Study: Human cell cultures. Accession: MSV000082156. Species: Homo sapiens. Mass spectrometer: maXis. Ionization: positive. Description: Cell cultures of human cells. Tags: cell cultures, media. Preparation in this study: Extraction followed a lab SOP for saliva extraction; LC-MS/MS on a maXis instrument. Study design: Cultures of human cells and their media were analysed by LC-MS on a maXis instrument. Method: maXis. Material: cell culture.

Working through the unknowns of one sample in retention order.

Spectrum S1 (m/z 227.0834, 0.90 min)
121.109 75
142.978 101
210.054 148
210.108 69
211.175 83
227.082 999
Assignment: Composition C11H12N2NaO2+; not identified further. This ion alone may not settle the call.

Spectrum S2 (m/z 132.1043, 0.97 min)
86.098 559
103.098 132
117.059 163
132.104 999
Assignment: Precursor loses CH2O2 to 86.098. Tentative composition C6H14NO2+. This scan alone may not settle the call. Confidence 0.85.
Chance of each structure for C6H13NO2 [M+H]+: Isoleucine, CCC(C)C(N)C(=O)O 0.10 | Leucine, CC(C)CC(N)C(=O)O 0.04 | not listed 0.86

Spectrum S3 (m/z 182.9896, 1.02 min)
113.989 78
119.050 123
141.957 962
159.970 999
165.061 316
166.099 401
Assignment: Reads as inorganic or metal-containing ion. Confidence 0.80.

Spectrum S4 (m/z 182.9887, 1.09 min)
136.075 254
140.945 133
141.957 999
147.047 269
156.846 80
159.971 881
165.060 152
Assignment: Reads as inorganic or metal-containing ion. Confidence 0.80.

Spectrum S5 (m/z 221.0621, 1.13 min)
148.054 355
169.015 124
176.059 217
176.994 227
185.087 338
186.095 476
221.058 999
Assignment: Composition C10H10ClN4+; not identified further. This scan alone may not settle the call. Much of the strong signal is not assigned to this ion.

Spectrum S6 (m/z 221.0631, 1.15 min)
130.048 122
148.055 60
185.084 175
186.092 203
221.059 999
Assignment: Ion C10H10ClN4+, likely [M+H]+ of C10H9ClN4; structure open. This scan alone may not settle the call. Confidence 0.88.

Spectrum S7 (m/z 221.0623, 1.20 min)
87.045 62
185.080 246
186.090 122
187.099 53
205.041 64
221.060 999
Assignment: Composition C10H10ClN4+; not identified further. This scan alone may not settle the call.

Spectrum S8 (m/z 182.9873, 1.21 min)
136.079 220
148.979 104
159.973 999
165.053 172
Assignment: Tentative composition C9H4NaOS+. This scan alone may not settle the call. Much of the strong signal is not assigned to this ion.

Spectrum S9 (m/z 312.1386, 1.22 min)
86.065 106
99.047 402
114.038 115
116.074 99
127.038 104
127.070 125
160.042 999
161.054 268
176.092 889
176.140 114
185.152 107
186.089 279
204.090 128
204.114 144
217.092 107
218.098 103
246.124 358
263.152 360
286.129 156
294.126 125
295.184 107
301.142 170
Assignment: Precursor loses H2O to 294.126. No formula scored well. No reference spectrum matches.

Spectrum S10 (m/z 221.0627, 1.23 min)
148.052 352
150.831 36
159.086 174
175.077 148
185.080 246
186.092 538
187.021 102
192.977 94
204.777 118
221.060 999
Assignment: Composition C10H10ClN4+; not identified further. This scan alone may not settle the call.

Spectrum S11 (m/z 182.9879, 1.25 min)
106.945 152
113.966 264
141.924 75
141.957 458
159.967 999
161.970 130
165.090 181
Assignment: Reads as inorganic or metal-containing ion. Confidence 0.80.

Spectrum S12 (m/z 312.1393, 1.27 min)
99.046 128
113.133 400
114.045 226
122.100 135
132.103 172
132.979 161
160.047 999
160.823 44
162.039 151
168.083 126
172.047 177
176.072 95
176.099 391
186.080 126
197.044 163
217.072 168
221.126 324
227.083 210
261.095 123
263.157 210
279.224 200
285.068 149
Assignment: Fragments with one fitting formula: 113.133 C8H17+, 99.046 C5H7O2+. No formula scored well. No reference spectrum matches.

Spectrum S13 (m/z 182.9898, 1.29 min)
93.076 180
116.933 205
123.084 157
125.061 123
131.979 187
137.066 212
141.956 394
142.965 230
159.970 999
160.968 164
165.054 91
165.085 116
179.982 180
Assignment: Tentative composition C9H4NaOS+. This scan alone may not settle the call. Much of the strong signal is not assigned to this ion.

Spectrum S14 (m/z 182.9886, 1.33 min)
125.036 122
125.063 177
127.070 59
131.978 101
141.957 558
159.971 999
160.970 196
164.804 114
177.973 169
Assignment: Reads as inorganic or metal-containing ion. Confidence 0.80.

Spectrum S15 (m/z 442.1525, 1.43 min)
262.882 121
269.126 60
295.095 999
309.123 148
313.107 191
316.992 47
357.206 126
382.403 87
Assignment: Precursor loses C5H7NO3 to 313.107. Tentatively folic acid, Nc1nc(=O)c2nc(CNc3ccc(C(=O)NC(CCC(=O)O)C(=O)O)cc3)cnc2[nH]1 (C19H19N7O6, [M+H]+). Likely class: Carboxylic acids and derivatives. Confidence 0.62.
Chance of each structure for C19H19N7O6 [M+H]+: folic acid, Nc1nc(=O)c2nc(CNc3ccc(C(=O)NC(CCC(=O)O)C(=O)O)cc3)cnc2[nH]1 0.62 | Nc1nc2ncc(NCc3ccc(C(=O)NC(CCC(=O)O)C(=O)O)cc3)nc2c(=O)[nH]1 0.03 | Cc1nc2nc(N)[nH]c(=O)c2nc1Nc1ccc(C(=O)NC(CCC(=O)O)C(=O)O)cc1 0.03 | not listed 0.32

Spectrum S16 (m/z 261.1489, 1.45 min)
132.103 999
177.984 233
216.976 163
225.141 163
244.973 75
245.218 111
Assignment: Tentative composition C11H21N2O5+. This scan alone may not settle the call. Confidence 0.68.
Chance of each structure for C11H20N2O5 [M+H]+: gamma-Glutamylleucine, CC(C)CC(NC(=O)CCC(N)C(=O)O)C(=O)O 0.20 | gamma-Glu-Ile, CCC(C)C(NC(=O)CCC(N)C(=O)O)C(=O)O 0.03 | 2-[[(4S)-4-amino-4-carboxybutanoyl]amino]hexanoic acid, CCCCC(NC(=O)CCC(N)C(=O)O)C(=O)O 0.03 | not listed 0.74

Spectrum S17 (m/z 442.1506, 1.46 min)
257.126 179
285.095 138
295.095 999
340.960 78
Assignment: Tentatively folic acid, Nc1nc(=O)c2nc(CNc3ccc(C(=O)NC(CCC(=O)O)C(=O)O)cc3)cnc2[nH]1 (C19H19N7O6, [M+H]+). Likely class: Carboxylic acids and derivatives. Confidence 0.58.
Chance of each structure for C19H19N7O6 [M+H]+: folic acid, Nc1nc(=O)c2nc(CNc3ccc(C(=O)NC(CCC(=O)O)C(=O)O)cc3)cnc2[nH]1 0.58 | Nc1nc(N)c2nc(COc3ccc(C(=O)NC(CCC(=O)O)C(=O)O)cc3)cnc2n1 0.04 | not listed 0.38

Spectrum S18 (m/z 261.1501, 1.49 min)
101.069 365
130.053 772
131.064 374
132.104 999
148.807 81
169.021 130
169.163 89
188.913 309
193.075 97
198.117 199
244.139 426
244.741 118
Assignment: Precursor loses C5H7NO3 to 132.104. No formula scored well. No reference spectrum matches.

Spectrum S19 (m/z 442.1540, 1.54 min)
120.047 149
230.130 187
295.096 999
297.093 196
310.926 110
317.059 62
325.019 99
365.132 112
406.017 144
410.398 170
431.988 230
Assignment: Tentatively folic acid, Nc1nc(=O)c2nc(CNc3ccc(C(=O)NC(CCC(=O)O)C(=O)O)cc3)cnc2[nH]1 (C19H19N7O6, [M+H]+). Likely class: Carboxylic acids and derivatives. Confidence 0.64.
Chance of each structure for C19H19N7O6 [M+H]+: folic acid, Nc1nc(=O)c2nc(CNc3ccc(C(=O)NC(CCC(=O)O)C(=O)O)cc3)cnc2[nH]1 0.64 | not listed 0.36

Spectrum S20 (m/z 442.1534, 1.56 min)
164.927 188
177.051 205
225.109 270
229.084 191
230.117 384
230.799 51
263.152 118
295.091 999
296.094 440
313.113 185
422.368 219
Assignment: Tentatively folic acid, Nc1nc(=O)c2nc(CNc3ccc(C(=O)NC(CCC(=O)O)C(=O)O)cc3)cnc2[nH]1 (C19H19N7O6, [M+H]+). Likely class: Carboxylic acids and derivatives. Confidence 0.62.
Chance of each structure for C19H19N7O6 [M+H]+: folic acid, Nc1nc(=O)c2nc(CNc3ccc(C(=O)NC(CCC(=O)O)C(=O)O)cc3)cnc2[nH]1 0.62 | not listed 0.38

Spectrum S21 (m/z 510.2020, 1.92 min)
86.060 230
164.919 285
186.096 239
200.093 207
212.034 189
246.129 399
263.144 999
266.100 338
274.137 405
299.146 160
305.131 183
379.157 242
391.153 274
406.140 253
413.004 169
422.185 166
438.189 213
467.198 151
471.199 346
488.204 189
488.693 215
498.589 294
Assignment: Precursor loses HNCO to 467.198, C12H20O10 to 186.096. Fragments with one fitting formula: 86.060 C4H8NO+. No formula scored well. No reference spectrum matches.

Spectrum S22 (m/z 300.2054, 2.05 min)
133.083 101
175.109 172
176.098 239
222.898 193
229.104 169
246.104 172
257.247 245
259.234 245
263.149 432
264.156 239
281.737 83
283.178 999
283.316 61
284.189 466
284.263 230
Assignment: Precursor loses NH3 to 283.178. Tentative composition C12H30NO7+. This scan alone may not settle the call. Much of the strong signal is not assigned to this ion.
